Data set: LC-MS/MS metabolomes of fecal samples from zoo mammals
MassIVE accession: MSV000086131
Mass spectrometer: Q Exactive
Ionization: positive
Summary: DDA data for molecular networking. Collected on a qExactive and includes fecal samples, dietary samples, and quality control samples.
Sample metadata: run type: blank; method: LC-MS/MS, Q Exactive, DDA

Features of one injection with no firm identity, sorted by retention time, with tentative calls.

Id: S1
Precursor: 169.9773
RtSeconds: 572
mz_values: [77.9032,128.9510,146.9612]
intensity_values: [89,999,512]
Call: Likely inorganic or metal-containing ion. A better scan would help confirm this. Confidence 0.78.

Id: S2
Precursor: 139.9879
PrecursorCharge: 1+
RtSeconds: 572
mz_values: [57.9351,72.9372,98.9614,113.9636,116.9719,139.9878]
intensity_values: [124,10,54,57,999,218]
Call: Likely inorganic or metal-containing ion. Confidence 0.80.

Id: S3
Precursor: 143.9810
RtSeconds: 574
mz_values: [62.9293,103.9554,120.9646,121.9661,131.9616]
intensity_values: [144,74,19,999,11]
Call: Likely inorganic or metal-containing ion. Confidence 0.80.

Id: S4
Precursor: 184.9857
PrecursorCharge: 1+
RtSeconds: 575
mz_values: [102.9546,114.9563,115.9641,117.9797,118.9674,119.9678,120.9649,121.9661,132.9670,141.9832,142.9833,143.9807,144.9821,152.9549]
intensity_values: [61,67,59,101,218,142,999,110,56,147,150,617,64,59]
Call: Likely inorganic or metal-containing ion. Confidence 0.80.

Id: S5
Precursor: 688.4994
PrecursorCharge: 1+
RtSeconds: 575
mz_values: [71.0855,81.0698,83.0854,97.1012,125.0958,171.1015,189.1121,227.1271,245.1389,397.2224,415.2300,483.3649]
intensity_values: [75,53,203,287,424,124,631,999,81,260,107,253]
label: ["C5H11+","C6H9+","C6H11+","C7H13+","C8H13O+","C9H15O3+","C9H17O4+","C12H19O4+","C12H21O5+",null,null,null]
Call: Ion formula probably C37H70NO10+.

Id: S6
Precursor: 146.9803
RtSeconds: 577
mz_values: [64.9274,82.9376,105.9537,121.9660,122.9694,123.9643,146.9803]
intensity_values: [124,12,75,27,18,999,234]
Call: Probably not a sample metabolite as such: magnesium adduct ion, MgC2H4N2O2Cl+. Confidence 0.69.

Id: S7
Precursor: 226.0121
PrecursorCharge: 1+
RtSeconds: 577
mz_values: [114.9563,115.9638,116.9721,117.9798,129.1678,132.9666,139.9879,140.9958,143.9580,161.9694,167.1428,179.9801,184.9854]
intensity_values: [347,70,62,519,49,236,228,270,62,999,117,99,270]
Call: Likely inorganic or metal-containing ion. Confidence 0.80.

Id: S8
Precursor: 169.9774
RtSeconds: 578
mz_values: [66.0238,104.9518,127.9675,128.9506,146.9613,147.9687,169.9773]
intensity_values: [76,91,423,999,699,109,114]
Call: Likely inorganic or metal-containing ion. Confidence 0.80.
